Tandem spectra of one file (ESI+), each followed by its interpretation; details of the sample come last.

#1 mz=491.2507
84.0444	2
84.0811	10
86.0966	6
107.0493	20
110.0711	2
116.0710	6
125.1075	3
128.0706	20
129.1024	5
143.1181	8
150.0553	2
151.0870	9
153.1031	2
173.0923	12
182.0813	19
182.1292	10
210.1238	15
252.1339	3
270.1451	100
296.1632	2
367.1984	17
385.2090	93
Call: Ion formula probably C24H35N4O7+. Confidence 0.57. Observed at 2.2 min.
Fragment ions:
- 84.0811 = C5H10N+
- 86.0966 = C5H12N+
- 107.0493 = C7H7O+
- 116.0710 = C5H10NO2+
- 128.0706 = C6H10NO2+
- 129.1024 = C6H13N2O+
- 143.1181 = C7H15N2O+
- 151.0870 = C8H11N2O+
- 173.0923 = C7H13N2O3+
- 182.0813 = C9H12NO3+
- 182.1292 = C9H16N3O+
- 210.1238 = C10H16N3O2+
- 270.1451 = C12H20N3O4+
- 367.1984 = C17H27N4O5+ (C7H8O2 lost)
- 385.2090 = C17H29N4O6+ (C7H6O lost)

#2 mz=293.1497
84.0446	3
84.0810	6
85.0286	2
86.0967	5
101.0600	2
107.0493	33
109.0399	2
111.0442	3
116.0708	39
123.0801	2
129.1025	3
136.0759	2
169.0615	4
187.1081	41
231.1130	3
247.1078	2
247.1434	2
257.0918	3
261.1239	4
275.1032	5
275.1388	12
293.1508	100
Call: Tentatively CC(NCc1ccccc1O)C(=O)N1CCCC1C(=O)O or a related isomer (C15H20N2O4, [M+H]+). Class: Carboxylic acids and derivatives. Confidence 0.50. Observed at 2.2 min.
Fragment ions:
- 84.0446 = C4H6NO+
- 84.0810 = C5H10N+
- 85.0286 = C4H5O2+
- 86.0967 = C5H12N+
- 101.0600 = C5H9O2+ (C10H12N2O2 lost)
- 107.0493 = C7H7O+ (C8H14N2O3 lost)
- 109.0399 = C5H5N2O+ (C10H16O3 lost)
- 111.0442 = C6H7O2+ (C9H14N2O2 lost)
- 116.0708 = C5H10NO2+ (C10H11NO2 lost)
- 123.0801 = C8H11O+ (C7H10N2O3 lost)
- 129.1025 = C6H13N2O+ (C9H8O3 lost)
- 136.0759 = C8H10NO+ (C7H11NO3 lost)
- 169.0615 = C7H9N2O3+ (C8H12O lost)
- 187.1081 = C8H15N2O3+ (C7H6O lost)
- 231.1130 = C13H15N2O2+ (C2H6O2 lost)
- 247.1078 = C13H15N2O3+ (C2H6O lost)
- 261.1239 = C14H17N2O3+ (CH4O lost)
- 275.1388 = C15H19N2O3+ (H2O lost)
- 293.1508 = precursor
Ranked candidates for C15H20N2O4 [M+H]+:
- CC(NCc1ccccc1O)C(=O)N1CCCC1C(=O)O, p=16%
- not listed, p=84%

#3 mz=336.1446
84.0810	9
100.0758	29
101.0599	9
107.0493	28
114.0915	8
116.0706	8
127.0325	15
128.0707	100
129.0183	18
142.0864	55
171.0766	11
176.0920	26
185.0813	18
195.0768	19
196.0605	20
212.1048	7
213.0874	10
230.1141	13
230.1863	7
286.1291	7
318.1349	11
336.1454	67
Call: Likely formula C17H21NO6 ([M+H]+, ion C17H22NO6+). Confidence 0.83. Observed at 2.2 min.
Fragment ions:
- 84.0810 = C5H10N+
- 100.0758 = C5H10NO+
- 101.0599 = C5H9O2+
- 107.0493 = C7H7O+
- 114.0915 = C6H12NO+
- 116.0706 = C5H10NO2+
- 128.0707 = C6H10NO2+
- 129.0183 = C5H5O4+
- 142.0864 = C7H12NO2+ (C10H10O4 lost)
- 176.0920 = C7H14NO4+ (C10H8O2 lost)
- 185.0813 = C9H13O4+ (C8H9NO2 lost)
- 196.0605 = C9H10NO4+ (C8H12O2 lost)
- 286.1291 = C13H20NO6+ (C4H2 lost)
- 318.1349 = C17H20NO5+ (H2O lost)
- 336.1454 = precursor

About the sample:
Source given for the study: environmental samples
Mass spectrometer: Q Exactive
Preparation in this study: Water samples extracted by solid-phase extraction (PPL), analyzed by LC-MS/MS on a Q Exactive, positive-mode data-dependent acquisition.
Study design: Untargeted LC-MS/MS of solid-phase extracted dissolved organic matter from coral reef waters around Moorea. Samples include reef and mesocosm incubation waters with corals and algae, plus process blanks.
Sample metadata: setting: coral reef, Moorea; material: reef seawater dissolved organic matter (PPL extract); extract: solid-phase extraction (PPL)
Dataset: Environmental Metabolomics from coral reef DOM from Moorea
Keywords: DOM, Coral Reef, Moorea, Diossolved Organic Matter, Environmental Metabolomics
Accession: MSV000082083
